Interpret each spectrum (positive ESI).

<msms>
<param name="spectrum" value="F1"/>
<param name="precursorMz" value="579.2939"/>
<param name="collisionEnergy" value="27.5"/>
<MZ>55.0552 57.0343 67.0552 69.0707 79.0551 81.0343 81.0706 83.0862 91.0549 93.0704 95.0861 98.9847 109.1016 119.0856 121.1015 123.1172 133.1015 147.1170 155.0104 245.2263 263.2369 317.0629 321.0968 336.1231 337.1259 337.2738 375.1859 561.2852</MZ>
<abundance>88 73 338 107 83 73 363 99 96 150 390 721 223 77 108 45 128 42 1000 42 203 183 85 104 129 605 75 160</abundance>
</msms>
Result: Ion formula probably C27H48O11P+. Confidence 0.81.
Assigned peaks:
- 337.2738 C21H37O3+
- 337.1259 C10H26O10P+
- 317.0629 C9H18O10P+
- 263.2369 C18H31O+
- 245.2263 C18H29+
- 155.0104 C3H8O5P+
- 147.1170 C11H15+
- 133.1015 C10H13+
- 123.1172 C9H15+
- 121.1015 C9H13+
- 119.0856 C9H11+
- 109.1016 C8H13+
- 98.9847 H4O4P+
- 95.0861 C7H11+
- 93.0704 C7H9+
- 91.0549 C7H7+
- 83.0862 C6H11+
- 81.0706 C6H9+
- 81.0343 C5H5O+
- 79.0551 C6H7+
- 69.0707 C5H9+
- 67.0552 C5H7+
- 57.0343 C3H5O+
- 55.0552 C4H7+

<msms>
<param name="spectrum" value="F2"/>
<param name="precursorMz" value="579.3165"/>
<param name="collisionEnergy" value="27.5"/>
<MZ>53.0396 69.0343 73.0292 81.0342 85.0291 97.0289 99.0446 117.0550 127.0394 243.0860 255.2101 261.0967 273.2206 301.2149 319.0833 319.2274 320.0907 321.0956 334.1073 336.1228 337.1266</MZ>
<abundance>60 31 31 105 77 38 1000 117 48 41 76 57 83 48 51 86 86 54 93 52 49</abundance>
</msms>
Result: Ion C31H47O10+, likely [M+H]+ of C31H46O10; structure open. Confidence 0.84.
Assigned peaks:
- 319.2274 C20H31O3+
- 273.2206 C19H29O+
- 261.0967 C11H17O7+
- 255.2101 C19H27+
- 243.0860 C11H15O6+
- 127.0394 C6H7O3+
- 117.0550 C5H9O3+
- 99.0446 C5H7O2+
- 85.0291 C4H5O2+
- 81.0342 C5H5O+
- 53.0396 C4H5+

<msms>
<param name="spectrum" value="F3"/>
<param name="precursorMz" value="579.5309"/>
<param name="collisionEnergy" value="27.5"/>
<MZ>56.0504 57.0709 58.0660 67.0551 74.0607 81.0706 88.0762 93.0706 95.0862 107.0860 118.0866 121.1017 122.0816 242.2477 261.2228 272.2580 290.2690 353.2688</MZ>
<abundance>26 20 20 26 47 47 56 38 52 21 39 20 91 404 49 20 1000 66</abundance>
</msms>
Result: The ion at 290.2690 would be the monomer if this is a proton-bound dimer. By mass alone: 122.0816 C4H12NO3+, 95.0862 C7H11+, 88.0762 C4H10NO+. Formula: undetermined. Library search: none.

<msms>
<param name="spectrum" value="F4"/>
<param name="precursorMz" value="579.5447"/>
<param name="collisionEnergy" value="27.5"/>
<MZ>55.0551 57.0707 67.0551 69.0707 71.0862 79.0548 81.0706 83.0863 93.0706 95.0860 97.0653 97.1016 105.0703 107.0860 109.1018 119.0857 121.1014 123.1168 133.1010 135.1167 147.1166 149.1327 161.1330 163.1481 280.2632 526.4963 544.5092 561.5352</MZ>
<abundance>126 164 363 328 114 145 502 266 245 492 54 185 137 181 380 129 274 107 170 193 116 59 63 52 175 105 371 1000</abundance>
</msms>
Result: Mass differences fit H2O to 561.5352, H2O + NH3 to 544.5092. By mass alone: 163.1481 C12H19+, 161.1330 C12H17+, 149.1327 C11H17+, 147.1166 C11H15+, 135.1167 C10H15+, 133.1010 C10H13+, 123.1168 C9H15+, 121.1014 C9H13+, 119.0857 C9H11+, 109.1018 C8H13+, 107.0860 C8H11+, 105.0703 C8H9+, 97.1016 C7H13+, 97.0653 C6H9O+, 95.0860 C7H11+, 93.0706 C7H9+, 81.0706 C6H9+, 79.0548 C6H7+, 71.0862 C5H11+. Formula: undetermined. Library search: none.

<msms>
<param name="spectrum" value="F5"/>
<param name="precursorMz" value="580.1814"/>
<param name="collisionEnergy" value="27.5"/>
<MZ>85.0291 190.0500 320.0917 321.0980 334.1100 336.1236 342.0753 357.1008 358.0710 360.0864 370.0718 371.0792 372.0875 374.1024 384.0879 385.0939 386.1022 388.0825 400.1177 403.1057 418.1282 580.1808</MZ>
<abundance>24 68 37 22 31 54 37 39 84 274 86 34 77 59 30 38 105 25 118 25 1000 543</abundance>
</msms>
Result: Mass differences fit C6H10O5 to 418.1282, C6H12O6 to 400.1177. Ranked ion formulas (unconfirmed): C30H30NO11+, score 0.69. Assuming C30H30NO11+: fragments: 418.1282 C24H20NO6+, 400.1177 C24H18NO5+, 386.1022 C23H16NO5+, 374.1024 C22H16NO5+, 372.0875 C22H14NO5+, 370.0718 C22H12NO5+, 360.0864 C21H14NO5+, 358.0710 C21H12NO5+, 336.1236 C20H18NO4+, 190.0500 C10H8NO3+. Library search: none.

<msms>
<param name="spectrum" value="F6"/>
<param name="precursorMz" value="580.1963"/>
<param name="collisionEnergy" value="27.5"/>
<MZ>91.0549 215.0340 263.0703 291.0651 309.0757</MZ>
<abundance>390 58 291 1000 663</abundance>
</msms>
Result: [M+NH4]+ of C34H26O8; a weak lead is Ganbajunin E, O=C(Cc1ccccc1)Oc1c(O)c(-c2ccc(O)cc2)c(OC(=O)Cc2ccccc2)c(O)c1-c1ccc(O)cc1 or something close to it. Confidence 0.52.
Ranked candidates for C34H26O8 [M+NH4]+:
- Vialinin A, O=C(Cc1ccccc1)Oc1c(OC(=O)Cc2ccccc2)c(-c2ccc(O)cc2)c(O)c(O)c1-c1ccc(O)cc1 (23%)
- Ganbajunin E, O=C(Cc1ccccc1)Oc1c(O)c(-c2ccc(O)cc2)c(OC(=O)Cc2ccccc2)c(O)c1-c1ccc(O)cc1 (18%)
- O=C(Cc1ccccc1)Oc1c(O)c(-c2ccc(O)cc2)c(O)c(OC(=O)Cc2ccccc2)c1-c1ccc(O)cc1 (6%)
- not listed (53%)
Assigned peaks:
- 309.0757 C18H13O5+
- 291.0651 C18H11O4+
- 263.0703 C17H11O3+
- 215.0340 C12H7O4+
- 91.0549 C7H7+

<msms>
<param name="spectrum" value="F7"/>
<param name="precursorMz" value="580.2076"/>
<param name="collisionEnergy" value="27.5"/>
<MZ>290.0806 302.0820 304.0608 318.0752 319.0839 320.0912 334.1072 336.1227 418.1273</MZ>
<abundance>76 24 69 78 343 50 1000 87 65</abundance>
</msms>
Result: Ranked ion formulas (unconfirmed): C33H30N3O7+, score 0.17. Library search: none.

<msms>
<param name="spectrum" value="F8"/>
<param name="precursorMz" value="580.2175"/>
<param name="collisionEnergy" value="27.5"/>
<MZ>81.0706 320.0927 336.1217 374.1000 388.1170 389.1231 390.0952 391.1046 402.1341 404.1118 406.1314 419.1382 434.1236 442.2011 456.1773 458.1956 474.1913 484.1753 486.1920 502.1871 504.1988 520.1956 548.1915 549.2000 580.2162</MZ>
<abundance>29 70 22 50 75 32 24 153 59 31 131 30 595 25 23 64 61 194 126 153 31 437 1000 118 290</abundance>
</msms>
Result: Mass differences fit CH4O to 548.1915, C2H4O2 to 520.1956. Ranked ion formulas (unconfirmed): C31H34NO10+, score 0.65. Assuming C31H34NO10+: fragment formulas: 548.1915 C30H30NO9+, 520.1956 C29H30NO8+, 502.1871 C29H28NO7+, 486.1920 C29H28NO6+, 484.1753 C29H26NO6+, 474.1913 C28H28NO6+, 458.1956 C28H28NO5+, 434.1236 C24H20NO7+, 402.1341 C24H20NO5+, 388.1170 C23H18NO5+, 320.0927 C19H14NO4+. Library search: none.

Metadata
Species named by the depositors: Coptis chinensis
Mass spectrometer: Q Exactive
Title: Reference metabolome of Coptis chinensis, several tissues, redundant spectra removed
